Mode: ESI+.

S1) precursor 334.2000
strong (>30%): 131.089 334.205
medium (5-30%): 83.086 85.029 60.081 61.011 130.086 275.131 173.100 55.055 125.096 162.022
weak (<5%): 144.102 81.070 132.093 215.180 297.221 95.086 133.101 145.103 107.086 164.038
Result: By mass alone: 130.086 C6H12NO2+, 125.096 C8H13O+, 85.029 C4H5O2+, 83.086 C6H11+, 60.081 C3H10N+, 55.055 C4H7+. No formula scored well. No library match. Eluted at 3.6 min.

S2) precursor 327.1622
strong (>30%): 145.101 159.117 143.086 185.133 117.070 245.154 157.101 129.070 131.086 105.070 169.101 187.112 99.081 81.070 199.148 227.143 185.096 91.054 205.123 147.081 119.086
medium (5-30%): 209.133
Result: Tentative composition C17H27O4S+. This ion alone may not settle the call. Estimated probability 0.55. Eluted at 3.4 min.
Annotated peaks: 245.154 C16H21O2+ (CH6O2S lost); 227.143 C16H19O+ (CH8O3S lost); 209.133 C16H17+ (CH10O4S lost); 205.123 C13H17O2+ (C4H10O2S lost); 199.148 C15H19+ (C2H8O4S lost); 187.112 C13H15O+ (C4H12O3S lost); 185.133 C14H17+ (C3H10O4S lost); 169.101 C13H13+ (C4H14O4S lost); 159.117 C12H15+ (C5H12O4S lost); 157.101 C12H13+ (C5H14O4S lost); 147.081 C10H11O+ (C7H16O3S lost); 145.101 C11H13+ (C6H14O4S lost); 143.086 C11H11+ (C6H16O4S lost); 131.086 C10H11+ (C7H16O4S lost); 129.070 C10H9+ (C7H18O4S lost); 119.086 C9H11+; 117.070 C9H9+; 105.070 C8H9+; 99.081 C6H11O+; 91.054 C7H7+; 81.070 C6H9+

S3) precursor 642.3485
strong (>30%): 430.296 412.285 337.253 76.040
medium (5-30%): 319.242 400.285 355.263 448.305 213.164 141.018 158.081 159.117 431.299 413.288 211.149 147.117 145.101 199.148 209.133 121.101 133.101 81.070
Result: Tentatively CC(CCC(=O)NCC(=O)O)C1CCC2C3C(O)CC4CC(OC5OC(C(=O)O)C(O)C(O)C5O)CCC4(C)C3CC(O)C12C or a related isomer (C32H51NO12, [M+H]+). Estimated probability 0.52. Eluted at 3.5 min.
Annotated peaks: 448.305 C26H42NO5+ (C6H10O7 lost); 430.296 C26H40NO4+; 412.285 C26H38NO3+; 400.285 C25H38NO3+; 355.263 C24H35O2+; 337.253 C24H33O+; 319.242 C24H31+; 213.164 C16H21+; 211.149 C16H19+; 209.133 C16H17+; 199.148 C15H19+; 159.117 C12H15+; 158.081 C7H12NO3+; 147.117 C11H15+; 145.101 C11H13+; 141.018 C6H5O4+; 133.101 C10H13+; 121.101 C9H13+; 81.070 C6H9+; 76.040 C2H6NO2+
Possible structures for C32H51NO12 [M+H]+ (probability): CC(CCC(=O)NCC(=O)O)C1CCC2C3C(O)CC4CC(OC5OC(C(=O)O)C(O)C(O)C5O)CCC4(C)C3CC(O)C12C: 0.09; CC(CCC(=O)NCC(=O)O)C1CCC2C3CCC4CC(OC5OC(C(=O)O)C(O)C(O)C5O)CC(O)C4(C)C3CC(O)C12C: 0.04; CC(CCC(=O)NCC(=O)O)C1CCC2C3C(O)CC4CC(O)CCC4(C)C3CC(OC3OC(C(=O)O)C(O)C(O)C3O)C12C (in silico): 0.03; other: 0.84

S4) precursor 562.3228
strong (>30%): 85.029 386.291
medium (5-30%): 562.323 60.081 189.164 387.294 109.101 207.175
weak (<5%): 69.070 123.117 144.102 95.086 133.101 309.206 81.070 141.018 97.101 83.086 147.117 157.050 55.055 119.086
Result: C27H48NO11+; most likely C27H47NO11 as [M+H]+. No structure assigned. Estimated probability 0.81. Eluted at 3.4 min.
Annotated peaks: 562.323 precursor; 386.291 C21H40NO5+ (C6H8O6 lost); 309.206 C18H29O4+; 207.175 C14H23O+; 189.164 C14H21+; 144.102 C7H14NO2+; 133.101 C10H13+; 123.117 C9H15+; 109.101 C8H13+; 95.086 C7H11+; 85.029 C4H5O2+; 69.070 C5H9+; 60.081 C3H10N+

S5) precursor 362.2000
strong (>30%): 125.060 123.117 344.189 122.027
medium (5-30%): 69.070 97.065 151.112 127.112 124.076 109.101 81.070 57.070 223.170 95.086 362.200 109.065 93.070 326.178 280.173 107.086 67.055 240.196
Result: Tentative composition C17H32NO5S+. Estimated probability 0.50. Eluted at 3.6 min.
Annotated peaks: 362.200 precursor; 344.189 C17H30NO4S+ (H2O lost); 326.178 C17H28NO3S+ (2 H2O lost); 280.173 C16H26NOS+ (CH6O4 lost); 240.196 C14H26NO2+ (C3H6O3S lost); 223.170 C14H23O2+ (C3H9NO3S lost); 151.112 C10H15O+; 127.112 C8H15O+; 125.060 C7H9O2+; 124.076 C7H10NO+; 123.117 C9H15+; 122.027 C3H8NO2S+; 109.101 C8H13+; 109.065 C7H9O+; 107.086 C8H11+; 97.065 C6H9O+; 95.086 C7H11+; 93.070 C7H9+; 81.070 C6H9+; 69.070 C5H9+; 67.055 C5H7+; 57.070 C4H9+

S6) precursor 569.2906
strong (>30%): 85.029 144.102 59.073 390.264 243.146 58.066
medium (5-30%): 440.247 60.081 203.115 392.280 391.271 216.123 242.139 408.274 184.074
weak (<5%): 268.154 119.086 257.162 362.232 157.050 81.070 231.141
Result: Neutral losses: C5H7NO3 to 440.247. By mass alone: 144.102 C7H14NO2+, 85.029 C4H5O2+, 60.081 C3H10N+, 58.066 C3H8N+. No formula scored well. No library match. Eluted at 3.6 min.

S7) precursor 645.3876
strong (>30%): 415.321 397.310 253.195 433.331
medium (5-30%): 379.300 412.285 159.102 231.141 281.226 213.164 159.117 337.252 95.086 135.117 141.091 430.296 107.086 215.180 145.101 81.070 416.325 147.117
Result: Tentative composition C33H57O12+. Estimated probability 0.59. Eluted at 3.5 min.
Annotated peaks: 433.331 C27H45O4+; 415.321 C27H43O3+; 337.252 C24H33O+; 281.226 C21H29+; 253.195 C19H25+; 215.180 C16H23+; 213.164 C16H21+; 159.117 C12H15+; 159.102 C8H15O3+; 147.117 C11H15+; 145.101 C11H13+; 141.091 C8H13O2+; 135.117 C10H15+; 107.086 C8H11+; 95.086 C7H11+; 81.070 C6H9+

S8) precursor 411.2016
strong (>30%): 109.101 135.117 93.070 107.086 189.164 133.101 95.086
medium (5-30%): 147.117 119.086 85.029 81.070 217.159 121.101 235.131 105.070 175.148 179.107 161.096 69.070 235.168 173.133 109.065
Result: Tentative composition C21H31O8+. Estimated probability 0.81. Eluted at 3.5 min.
Annotated peaks: 235.168 C15H23O2+ (C6H8O6 lost); 217.159 C15H21O+ (C6H10O7 lost); 189.164 C14H21+; 179.107 C11H15O2+; 175.148 C13H19+; 173.133 C13H17+; 161.096 C11H13O+; 147.117 C11H15+; 135.117 C10H15+; 133.101 C10H13+; 121.101 C9H13+; 119.086 C9H11+; 109.101 C8H13+; 109.065 C7H9O+; 107.086 C8H11+; 105.070 C8H9+; 95.086 C7H11+; 93.070 C7H9+; 85.029 C4H5O2+; 81.070 C6H9+; 69.070 C5H9+

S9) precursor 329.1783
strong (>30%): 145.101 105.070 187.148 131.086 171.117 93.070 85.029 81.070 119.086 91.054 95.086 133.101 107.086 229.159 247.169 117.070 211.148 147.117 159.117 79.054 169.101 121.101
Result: Ranked ion formulas (unconfirmed): C17H29O4S+ 0.85. If C17H29O4S+: main product ions: 247.169 C16H23O2+, 229.159 C16H21O+, 211.148 C16H19+, 187.148 C14H19+, 171.117 C13H15+, 169.101 C13H13+, 159.117 C12H15+, 147.117 C11H15+, 145.101 C11H13+, 133.101 C10H13+, 131.086 C10H11+, 121.101 C9H13+, 119.086 C9H11+, 117.070 C9H9+, 107.086 C8H11+, 105.070 C8H9+, 95.086 C7H11+, 93.070 C7H9+, 91.054 C7H7+, 85.029 C4H5O2+, 81.070 C6H9+, 79.054 C6H7+. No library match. Eluted at 3.4 min.

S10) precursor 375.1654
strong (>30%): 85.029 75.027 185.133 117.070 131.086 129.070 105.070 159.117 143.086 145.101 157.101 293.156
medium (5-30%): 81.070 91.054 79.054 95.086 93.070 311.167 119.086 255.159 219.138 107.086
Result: C17H27O9+; most likely C17H26O9 as [M+H]+. No structure assigned. This scan alone may not settle the call. Estimated probability 0.74. Eluted at 3.5 min.
Annotated peaks: 255.159 C14H23O4+ (C3H4O5 lost); 219.138 C14H19O2+ (C3H8O7 lost); 185.133 C14H17+ (C3H10O9 lost); 159.117 C12H15+; 157.101 C12H13+; 145.101 C11H13+; 143.086 C11H11+; 131.086 C10H11+; 129.070 C10H9+; 119.086 C9H11+; 117.070 C9H9+; 107.086 C8H11+; 105.070 C8H9+; 95.086 C7H11+; 93.070 C7H9+; 91.054 C7H7+; 85.029 C4H5O2+; 81.070 C6H9+; 79.054 C6H7+
Possible structures for C17H26O9 [M+H]+ (probability): COC(=O)C1C(C=C(C)COC2OC(C(=O)O)C(O)C(O)C2O)C1(C)C: 0.10; other: 0.90

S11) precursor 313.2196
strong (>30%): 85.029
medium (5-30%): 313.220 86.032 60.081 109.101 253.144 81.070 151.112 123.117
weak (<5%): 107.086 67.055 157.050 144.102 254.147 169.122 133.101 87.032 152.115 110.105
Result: By mass alone: 151.112 C10H15O+, 123.117 C9H15+, 109.101 C8H13+, 85.029 C4H5O2+, 81.070 C6H9+, 60.081 C3H10N+. No formula scored well. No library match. Eluted at 3.4 min.

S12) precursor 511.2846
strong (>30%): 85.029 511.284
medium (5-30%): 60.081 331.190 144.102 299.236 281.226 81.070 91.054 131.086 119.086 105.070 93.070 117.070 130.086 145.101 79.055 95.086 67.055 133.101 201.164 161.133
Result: By mass alone: 161.133 C12H17+, 145.101 C11H13+, 144.102 C7H14NO2+, 133.101 C10H13+, 131.086 C10H11+, 130.086 C6H12NO2+, 119.086 C9H11+, 117.070 C9H9+, 105.070 C8H9+, 95.086 C7H11+, 93.070 C7H9+, 91.054 C7H7+, 85.029 C4H5O2+, 81.070 C6H9+, 79.055 C6H7+, 67.055 C5H7+, 60.081 C3H10N+. Ranked ion formulas (unconfirmed): C22H43N2O11+ 0.14. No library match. Eluted at 3.4 min.

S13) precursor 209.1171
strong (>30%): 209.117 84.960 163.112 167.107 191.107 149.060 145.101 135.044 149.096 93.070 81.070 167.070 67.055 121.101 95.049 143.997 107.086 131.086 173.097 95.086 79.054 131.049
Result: Composition C12H17O3+; not identified further. Estimated probability 1.00. Eluted at 3.6 min.
Annotated peaks: 209.117 precursor; 191.107 C12H15O2+ (H2O lost); 173.097 C12H13O+ (2 H2O lost); 167.107 C10H15O2+ (C2H2O lost); 167.070 C9H11O3+ (C3H6 lost); 163.112 C11H15O+ (CH2O2 lost); 149.096 C10H13O+ (C2H4O2 lost); 149.060 C9H9O2+ (C3H8O lost); 145.101 C11H13+ (CH2O2 + H2O lost); 135.044 C8H7O2+ (C4H10O lost); 131.086 C10H11+ (C2H6O3 lost); 131.049 C9H7O+ (C3H10O2 lost); 121.101 C9H13+ (C3H4O3 lost); 107.086 C8H11+ (C4H6O3 lost); 95.086 C7H11+ (C5H6O3 lost); 95.049 C6H7O+ (C6H10O2 lost); 93.070 C7H9+ (C5H8O3 lost); 81.070 C6H9+ (C6H8O3 lost); 79.054 C6H7+ (C6H10O3 lost); 67.055 C5H7+ (C7H10O3 lost)

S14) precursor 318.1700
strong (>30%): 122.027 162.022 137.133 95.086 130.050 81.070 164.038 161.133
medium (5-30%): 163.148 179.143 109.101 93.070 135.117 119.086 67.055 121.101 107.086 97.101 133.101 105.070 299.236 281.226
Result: Tentative composition C18H24NO4+. Estimated probability 0.59. Eluted at 3.6 min.
Annotated peaks: 179.143 C12H19O+ (C6H5NO3 lost); 163.148 C12H19+ (C6H5NO4 lost); 161.133 C12H17+ (C6H7NO4 lost); 137.133 C10H17+ (C8H7NO4 lost); 135.117 C10H15+ (C8H9NO4 lost); 133.101 C10H13+ (C8H11NO4 lost); 130.050 C5H8NO3+ (C13H16O lost); 121.101 C9H13+ (C9H11NO4 lost); 119.086 C9H11+ (C9H13NO4 lost); 109.101 C8H13+; 107.086 C8H11+; 105.070 C8H9+; 97.101 C7H13+; 95.086 C7H11+; 93.070 C7H9+; 81.070 C6H9+; 67.055 C5H7+

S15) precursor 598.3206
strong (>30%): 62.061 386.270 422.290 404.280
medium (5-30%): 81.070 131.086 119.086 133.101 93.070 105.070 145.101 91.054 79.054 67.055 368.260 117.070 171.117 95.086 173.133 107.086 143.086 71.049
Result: Neutral losses: C6H8O6 to 422.290. By mass alone: 173.133 C13H17+, 171.117 C13H15+, 145.101 C11H13+, 143.086 C11H11+, 133.101 C10H13+, 131.086 C10H11+, 119.086 C9H11+, 117.070 C9H9+, 107.086 C8H11+, 105.070 C8H9+, 95.086 C7H11+, 93.070 C7H9+, 91.054 C7H7+, 81.070 C6H9+, 79.054 C6H7+, 71.049 C4H7O+, 67.055 C5H7+, 62.061 C2H8NO+. Ranked ion formulas (unconfirmed): C30H48NO11+ 0.30. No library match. Eluted at 3.4 min.

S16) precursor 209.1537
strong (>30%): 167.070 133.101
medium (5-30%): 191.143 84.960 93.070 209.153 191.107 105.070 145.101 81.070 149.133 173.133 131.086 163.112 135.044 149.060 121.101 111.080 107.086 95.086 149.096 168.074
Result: C13H21O2+; most likely C13H20O2 as [M+H]+. No structure assigned. Much of the strong signal is not assigned to this ion. Eluted at 3.5 min.

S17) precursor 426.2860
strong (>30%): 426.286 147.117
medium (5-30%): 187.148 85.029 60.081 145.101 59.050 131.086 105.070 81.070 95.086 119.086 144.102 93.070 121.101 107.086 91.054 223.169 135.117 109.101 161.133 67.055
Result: Likely the lipid CAR 16:3;O2 (C23H39NO6, [M+H]+). Estimated probability 0.79. Eluted at 3.5 min.
Annotated peaks: 426.286 precursor; 223.169 C14H23O2+; 187.148 C14H19+; 161.133 C12H17+; 147.117 C11H15+; 145.101 C11H13+; 144.102 C7H14NO2+; 135.117 C10H15+; 131.086 C10H11+; 121.101 C9H13+; 119.086 C9H11+; 109.101 C8H13+; 107.086 C8H11+; 105.070 C8H9+; 95.086 C7H11+; 93.070 C7H9+; 91.054 C7H7+; 85.029 C4H5O2+; 81.070 C6H9+; 67.055 C5H7+; 60.081 C3H10N+; 59.050 C3H7O+

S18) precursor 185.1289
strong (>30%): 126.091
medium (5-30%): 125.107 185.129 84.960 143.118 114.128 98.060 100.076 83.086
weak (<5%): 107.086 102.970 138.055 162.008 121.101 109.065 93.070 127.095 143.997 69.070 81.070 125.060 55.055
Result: C9H17N2O2+; most likely C9H16N2O2 as [M+H]+. No structure assigned. Estimated probability 0.79. Eluted at 3.3 min.
Annotated peaks: 185.129 precursor; 143.118 C7H15N2O+ (C2H2O lost); 126.091 C7H12NO+ (C2H5NO lost); 125.107 C7H13N2+ (C2H4O2 lost); 114.128 C7H16N+ (C2HNO2 lost); 100.076 C5H10NO+ (C4H7NO lost); 98.060 C5H8NO+ (C4H9NO lost); 83.086 C6H11+ (C3H6N2O2 lost)
Possible structures for C9H16N2O2 [M+H]+ (probability): N-[3-(2-oxopyrrolidin-1-yl)propyl]acetamide, CC(=O)NCCCN1CCCC1=O: 0.35; other: 0.65

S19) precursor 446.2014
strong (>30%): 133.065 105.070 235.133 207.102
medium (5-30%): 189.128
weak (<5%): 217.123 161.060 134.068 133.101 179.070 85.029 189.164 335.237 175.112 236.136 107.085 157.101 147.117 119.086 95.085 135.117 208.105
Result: Tentative composition C20H32NO10+. This scan alone may not settle the call. Estimated probability 0.64. Eluted at 3.4 min.
Annotated peaks: 235.133 C14H19O3+; 217.123 C14H17O2+; 207.102 C12H15O3+; 189.128 C13H17O+; 133.065 C9H9O+; 105.070 C8H9+

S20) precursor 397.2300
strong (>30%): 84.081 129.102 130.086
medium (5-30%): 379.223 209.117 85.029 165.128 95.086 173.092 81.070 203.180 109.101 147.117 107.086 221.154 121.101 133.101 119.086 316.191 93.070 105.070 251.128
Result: C20H33N2O6+; most likely C20H32N2O6 as [M+H]+. No structure assigned. Estimated probability 0.70. Eluted at 3.6 min.
Annotated peaks: 379.223 C20H31N2O5+ (H2O lost); 316.191 C19H26NO3+ (CH7NO3 lost); 251.128 C14H19O4+ (C6H14N2O2 lost); 221.154 C14H21O2+ (C6H12N2O4 lost); 209.117 C12H17O3+ (C8H16N2O3 lost); 203.180 C15H23+ (C5H10N2O6 lost); 173.092 C7H13N2O3+; 165.128 C11H17O+; 147.117 C11H15+; 133.101 C10H13+; 130.086 C6H12NO2+; 129.102 C6H13N2O+; 121.101 C9H13+; 119.086 C9H11+; 109.101 C8H13+; 107.086 C8H11+; 105.070 C8H9+; 95.086 C7H11+; 93.070 C7H9+; 85.029 C4H5O2+; 84.081 C5H10N+; 81.070 C6H9+

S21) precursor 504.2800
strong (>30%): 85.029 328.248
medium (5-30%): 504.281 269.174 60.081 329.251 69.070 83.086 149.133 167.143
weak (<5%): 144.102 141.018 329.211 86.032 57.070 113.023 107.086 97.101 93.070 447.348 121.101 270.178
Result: Tentative composition C24H42NO10+. This scan alone may not settle the call. Estimated probability 0.79. Eluted at 3.6 min.
Annotated peaks: 504.281 precursor; 328.248 C18H34NO4+ (C6H8O6 lost); 269.174 C15H25O4+; 167.143 C11H19O+; 149.133 C11H17+; 85.029 C4H5O2+; 83.086 C6H11+; 69.070 C5H9+; 60.081 C3H10N+

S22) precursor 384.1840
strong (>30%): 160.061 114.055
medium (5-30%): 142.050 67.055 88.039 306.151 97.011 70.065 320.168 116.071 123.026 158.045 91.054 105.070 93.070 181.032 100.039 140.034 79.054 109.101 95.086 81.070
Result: Tentative composition C19H30NO5S+. This ion alone may not settle the call. Estimated probability 0.70. Eluted at 3.6 min.
Annotated peaks: 320.168 C18H26NO2S+ (CH2O2 + H2O lost); 306.151 C17H24NO2S+ (C2H6O3 lost); 181.032 C9H9O2S+; 160.061 C6H10NO4+; 158.045 C6H8NO4+; 142.050 C6H8NO3+; 140.034 C6H6NO3+; 123.026 C7H7S+; 116.071 C5H10NO2+; 114.055 C5H8NO2+; 109.101 C8H13+; 105.070 C8H9+; 100.039 C4H6NO2+; 97.011 C5H5S+; 95.086 C7H11+; 93.070 C7H9+; 91.054 C7H7+; 88.039 C3H6NO2+; 81.070 C6H9+; 79.054 C6H7+; 70.065 C4H8N+; 67.055 C5H7+

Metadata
Organism: Homo sapiens
Acquired on: Q Exactive
Study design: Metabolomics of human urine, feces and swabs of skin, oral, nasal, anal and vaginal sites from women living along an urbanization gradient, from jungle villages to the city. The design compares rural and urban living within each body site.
Method: C18 positive ESI, Q Exactive
Material: urine
Clinical group: healthy
Extract: methanol
Data set: Amerindians UrbanizationGradient
Repository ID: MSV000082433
